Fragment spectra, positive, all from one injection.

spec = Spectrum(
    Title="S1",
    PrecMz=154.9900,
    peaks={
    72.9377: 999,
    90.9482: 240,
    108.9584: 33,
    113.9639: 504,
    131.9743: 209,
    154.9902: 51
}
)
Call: Reads as inorganic or metal-containing ion. Estimated probability 0.80. Elutes at 10.0 min.

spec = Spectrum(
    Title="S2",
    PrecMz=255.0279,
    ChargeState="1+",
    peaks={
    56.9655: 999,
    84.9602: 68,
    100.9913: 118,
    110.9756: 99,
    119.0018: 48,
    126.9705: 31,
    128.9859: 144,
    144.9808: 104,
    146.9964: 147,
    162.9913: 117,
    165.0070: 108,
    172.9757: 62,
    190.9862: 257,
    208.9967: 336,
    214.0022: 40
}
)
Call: Probably not a sample metabolite as such: calcium adduct ion, CaC8H11N2O5+. Estimated probability 0.84. Elutes at 10.0 min.

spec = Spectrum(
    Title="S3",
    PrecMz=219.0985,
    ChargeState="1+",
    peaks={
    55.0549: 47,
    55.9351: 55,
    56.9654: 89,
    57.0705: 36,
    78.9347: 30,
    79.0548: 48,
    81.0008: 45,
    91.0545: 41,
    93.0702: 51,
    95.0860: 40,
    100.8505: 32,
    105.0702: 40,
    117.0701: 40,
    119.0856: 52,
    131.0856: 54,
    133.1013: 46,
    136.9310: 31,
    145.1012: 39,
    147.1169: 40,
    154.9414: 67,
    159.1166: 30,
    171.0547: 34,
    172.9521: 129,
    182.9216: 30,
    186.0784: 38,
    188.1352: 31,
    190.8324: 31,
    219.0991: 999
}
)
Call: Ion formula C11H16NaO3+; adduct and structure open. This ion alone may not settle the call. Elutes at 10.1 min.

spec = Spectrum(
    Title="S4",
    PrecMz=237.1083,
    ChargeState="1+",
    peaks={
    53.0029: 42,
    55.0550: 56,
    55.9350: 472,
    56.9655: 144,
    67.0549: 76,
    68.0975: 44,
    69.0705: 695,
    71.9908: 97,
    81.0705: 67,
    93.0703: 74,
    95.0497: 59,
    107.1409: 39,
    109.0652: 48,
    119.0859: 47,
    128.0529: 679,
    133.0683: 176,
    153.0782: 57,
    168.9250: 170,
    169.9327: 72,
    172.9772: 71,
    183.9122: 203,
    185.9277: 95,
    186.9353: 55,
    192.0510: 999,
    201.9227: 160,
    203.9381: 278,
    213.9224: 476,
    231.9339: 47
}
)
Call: Precursor loses C2H7N to 192.0510. Best ion formula, uncertain: C9H21N2OS2+. This ion alone may not settle the call. Estimated probability 0.87. Elutes at 10.2 min.

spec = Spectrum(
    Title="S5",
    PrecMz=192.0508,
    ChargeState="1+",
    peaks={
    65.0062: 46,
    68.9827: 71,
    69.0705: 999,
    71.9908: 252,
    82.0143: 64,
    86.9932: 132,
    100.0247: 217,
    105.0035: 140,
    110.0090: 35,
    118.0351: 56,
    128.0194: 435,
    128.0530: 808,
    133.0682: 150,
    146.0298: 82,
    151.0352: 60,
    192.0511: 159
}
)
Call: Fragments: 133.0682 C6H13OS+, 128.0530 C6H10NS+, 71.9908 C2H2NS+, 69.0705 C5H9+. [M+H]+ of C7H13NOS2; a weak lead is 1-isothiocyanato-5-(methylsulfinyl)pentane, C[S+]([O-])CCCCCN=C=S or something close to it. Estimated probability 0.52. Elutes at 10.2 min.
Possible structures for C7H13NOS2 [M+H]+ (probability): 1-isothiocyanato-5-(methylsulfinyl)pentane, C[S+]([O-])CCCCCN=C=S 46% | something else 54%

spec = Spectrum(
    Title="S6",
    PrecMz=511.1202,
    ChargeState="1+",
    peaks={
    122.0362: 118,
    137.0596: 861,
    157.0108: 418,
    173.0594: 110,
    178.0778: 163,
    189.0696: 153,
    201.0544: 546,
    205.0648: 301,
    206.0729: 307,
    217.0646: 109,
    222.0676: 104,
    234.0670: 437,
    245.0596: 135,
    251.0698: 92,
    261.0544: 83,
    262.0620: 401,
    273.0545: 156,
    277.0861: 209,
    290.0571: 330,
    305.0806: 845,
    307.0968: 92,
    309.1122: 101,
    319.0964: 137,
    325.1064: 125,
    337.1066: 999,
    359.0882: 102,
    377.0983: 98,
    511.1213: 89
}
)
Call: Fragment formulas: 337.1066 C18H18NaO5+, 137.0596 C8H9O2+. [M+Na]+ of C24H24O11; a weak lead is COc1cc(C2Oc3c(OC)cc(C=CC(=O)OC(CC(=O)O)C(=O)O)cc3C2CO)ccc1O or something close to it. Estimated probability 0.52. Elutes at 10.0 min.
Possible structures for C24H24O11 [M+Na]+ (probability): COc1cc(C2Oc3c(OC)cc(C=CC(=O)OC(CC(=O)O)C(=O)O)cc3C2CO)ccc1O 44% | something else 56%

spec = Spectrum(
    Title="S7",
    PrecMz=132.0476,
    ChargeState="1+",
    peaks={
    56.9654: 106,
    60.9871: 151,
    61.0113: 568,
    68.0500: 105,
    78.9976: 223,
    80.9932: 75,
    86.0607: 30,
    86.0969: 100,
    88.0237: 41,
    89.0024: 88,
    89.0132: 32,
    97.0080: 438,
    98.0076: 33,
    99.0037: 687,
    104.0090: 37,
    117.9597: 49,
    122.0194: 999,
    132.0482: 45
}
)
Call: Best ion formula, uncertain: C5H10NOS+. This spectrum alone may not be enough to confirm it. Much of the strong signal is not assigned to this ion. Elutes at 10.2 min.

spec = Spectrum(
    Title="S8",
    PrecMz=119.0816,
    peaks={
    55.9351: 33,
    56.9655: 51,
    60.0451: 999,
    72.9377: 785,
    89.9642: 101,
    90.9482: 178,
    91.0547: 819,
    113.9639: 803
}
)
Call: Best ion formula, uncertain: C4H11N2O2+. Much of the strong signal is not assigned to this ion. Elutes at 10.1 min.

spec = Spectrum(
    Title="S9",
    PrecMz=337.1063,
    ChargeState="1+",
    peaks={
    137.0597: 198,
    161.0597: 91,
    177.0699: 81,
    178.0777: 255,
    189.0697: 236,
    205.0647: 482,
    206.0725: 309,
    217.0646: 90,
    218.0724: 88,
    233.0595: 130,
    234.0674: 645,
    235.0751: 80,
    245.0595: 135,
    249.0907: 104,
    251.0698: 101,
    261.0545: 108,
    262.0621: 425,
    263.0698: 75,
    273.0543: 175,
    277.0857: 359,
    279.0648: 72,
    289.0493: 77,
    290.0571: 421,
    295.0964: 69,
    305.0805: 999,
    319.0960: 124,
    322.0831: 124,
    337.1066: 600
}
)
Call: Precursor loses CH4O to 305.0805, C2H4O2 to 277.0857, C5H8O4 to 205.0647. Main product ions: 277.0857 C18H13O3+, 245.0595 C17H9O2+, 233.0595 C16H9O2+, 205.0647 C15H9O+, 189.0697 C15H9+, 137.0597 C8H9O2+. Ion formula C20H17O5+; adduct and structure open. Estimated probability 1.00. Elutes at 10.0 min.

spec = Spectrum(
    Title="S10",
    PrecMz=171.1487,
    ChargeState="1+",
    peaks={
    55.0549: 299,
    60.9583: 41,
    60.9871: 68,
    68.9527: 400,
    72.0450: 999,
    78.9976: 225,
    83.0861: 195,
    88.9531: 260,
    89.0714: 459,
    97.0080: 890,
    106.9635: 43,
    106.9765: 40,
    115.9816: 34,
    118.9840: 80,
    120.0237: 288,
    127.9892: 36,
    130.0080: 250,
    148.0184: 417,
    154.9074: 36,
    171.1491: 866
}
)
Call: Peaks explained: 89.0714 C3H9N2O+, 83.0861 C6H11+, 72.0450 C3H6NO+, 55.0549 C4H7+. Tentatively 3-Cyclohexyl-1,1-dimethylurea, CN(C)C(=O)NC1CCCCC1 (C9H18N2O, [M+H]+). Elutes at 10.1 min.

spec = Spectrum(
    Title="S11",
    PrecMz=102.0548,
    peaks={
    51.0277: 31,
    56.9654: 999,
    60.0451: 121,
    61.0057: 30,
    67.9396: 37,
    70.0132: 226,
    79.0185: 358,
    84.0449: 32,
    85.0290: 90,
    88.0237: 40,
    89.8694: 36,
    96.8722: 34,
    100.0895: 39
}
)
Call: Precursor loses C2H2O to 60.0451. Fragment formulas: 85.0290 C4H5O2+, 60.0451 C2H6NO+. Best ion formula, uncertain: C4H8NO2+. Much of the strong signal is not assigned to this ion. Elutes at 10.1 min.

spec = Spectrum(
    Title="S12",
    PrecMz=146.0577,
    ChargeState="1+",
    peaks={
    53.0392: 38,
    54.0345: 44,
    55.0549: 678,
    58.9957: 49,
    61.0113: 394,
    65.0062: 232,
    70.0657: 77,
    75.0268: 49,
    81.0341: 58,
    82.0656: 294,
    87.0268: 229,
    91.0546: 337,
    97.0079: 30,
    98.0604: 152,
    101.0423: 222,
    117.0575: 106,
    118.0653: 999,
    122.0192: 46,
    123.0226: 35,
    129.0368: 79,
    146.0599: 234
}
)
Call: Fragments with one fitting formula: 98.0604 C5H8NO+, 91.0546 C7H7+, 82.0656 C5H8N+, 81.0341 C5H5O+, 70.0657 C4H8N+, 55.0549 C4H7+. Possible markers: 91.0546 (benzyl or tropylium). Formula: undetermined. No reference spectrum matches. Elutes at 10.0 min.

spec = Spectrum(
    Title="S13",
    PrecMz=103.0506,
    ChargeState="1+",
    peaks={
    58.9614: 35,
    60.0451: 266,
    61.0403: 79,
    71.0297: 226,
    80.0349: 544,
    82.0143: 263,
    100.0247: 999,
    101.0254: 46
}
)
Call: Precursor loses HNCO to 60.0451. Fragments with one fitting formula: 60.0451 C2H6NO+. Formula: undetermined. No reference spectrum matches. Elutes at 10.0 min.

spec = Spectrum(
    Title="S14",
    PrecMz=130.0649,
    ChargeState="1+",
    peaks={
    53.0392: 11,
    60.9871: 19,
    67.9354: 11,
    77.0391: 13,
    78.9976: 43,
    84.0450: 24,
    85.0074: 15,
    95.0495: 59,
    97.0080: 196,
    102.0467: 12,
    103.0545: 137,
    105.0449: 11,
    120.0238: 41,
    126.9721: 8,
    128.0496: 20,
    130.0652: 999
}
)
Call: Precursor loses HCN to 103.0545. Main product ions: 103.0545 C8H7+, 77.0391 C6H5+, 53.0392 C4H5+. Ion formula C9H8N+; adduct and structure open. Elutes at 10.1 min.

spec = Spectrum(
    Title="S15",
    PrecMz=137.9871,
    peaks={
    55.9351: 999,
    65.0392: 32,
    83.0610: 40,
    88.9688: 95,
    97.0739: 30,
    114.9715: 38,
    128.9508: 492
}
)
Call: Reads as inorganic or metal-containing ion. Estimated probability 0.80. Elutes at 10.2 min.

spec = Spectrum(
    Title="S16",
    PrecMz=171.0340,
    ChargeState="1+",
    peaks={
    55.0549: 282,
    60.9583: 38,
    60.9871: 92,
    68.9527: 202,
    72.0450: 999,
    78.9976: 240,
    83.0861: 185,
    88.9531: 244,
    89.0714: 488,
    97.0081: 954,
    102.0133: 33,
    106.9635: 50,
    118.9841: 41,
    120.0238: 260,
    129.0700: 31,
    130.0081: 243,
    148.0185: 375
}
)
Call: Fragments with one fitting formula: 55.0549 C4H7+. Formula: undetermined. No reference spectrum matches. Elutes at 10.2 min.

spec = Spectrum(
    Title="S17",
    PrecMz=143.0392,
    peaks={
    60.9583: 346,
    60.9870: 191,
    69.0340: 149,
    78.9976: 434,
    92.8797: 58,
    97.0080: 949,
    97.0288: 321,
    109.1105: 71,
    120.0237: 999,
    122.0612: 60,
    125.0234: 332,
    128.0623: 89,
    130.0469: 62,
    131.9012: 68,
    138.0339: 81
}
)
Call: Fragments with one fitting formula: 69.0340 C4H5O+. Formula: undetermined. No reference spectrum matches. Elutes at 10.1 min.

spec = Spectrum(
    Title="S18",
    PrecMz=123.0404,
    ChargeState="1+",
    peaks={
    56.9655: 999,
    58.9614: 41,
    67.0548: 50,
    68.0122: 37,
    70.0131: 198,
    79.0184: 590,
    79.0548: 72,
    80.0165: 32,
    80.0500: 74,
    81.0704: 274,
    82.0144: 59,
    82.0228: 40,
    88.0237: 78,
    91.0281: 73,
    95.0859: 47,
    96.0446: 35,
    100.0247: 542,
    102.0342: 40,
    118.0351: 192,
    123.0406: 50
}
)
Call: Fragments with one fitting formula: 67.0548 C5H7+. Formula: undetermined. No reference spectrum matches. Elutes at 10.0 min.

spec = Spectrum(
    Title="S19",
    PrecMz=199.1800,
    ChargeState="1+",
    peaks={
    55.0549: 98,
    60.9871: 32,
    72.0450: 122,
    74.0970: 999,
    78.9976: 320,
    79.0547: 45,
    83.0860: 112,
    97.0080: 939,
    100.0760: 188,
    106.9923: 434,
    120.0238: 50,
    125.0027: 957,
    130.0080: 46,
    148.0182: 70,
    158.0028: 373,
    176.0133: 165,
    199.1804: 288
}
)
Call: Fragments: 100.0760 C5H10NO+, 74.0970 C4H12N+, 72.0450 C3H6NO+. Likely formula C11H22N2O ([M+H]+, ion C11H23N2O+). Much of the strong signal is not assigned to this ion. Elutes at 10.1 min.

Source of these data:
Organism: Arabidopsis thaliana
MS platform: Q Exactive
Study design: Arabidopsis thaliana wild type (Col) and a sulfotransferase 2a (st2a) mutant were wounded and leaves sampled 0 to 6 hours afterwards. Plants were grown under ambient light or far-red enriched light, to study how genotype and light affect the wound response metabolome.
Sample metadata: method: C18 reverse phase, positive ESI, Q Exactive; material: leaves; time: 3 h after wounding; treatment: wounding; extract: methanol-water (1:1); setting: ambient light; genotype: wild type (Col)
Study: Athaliana WT mutant 0-6h positive mode
Repository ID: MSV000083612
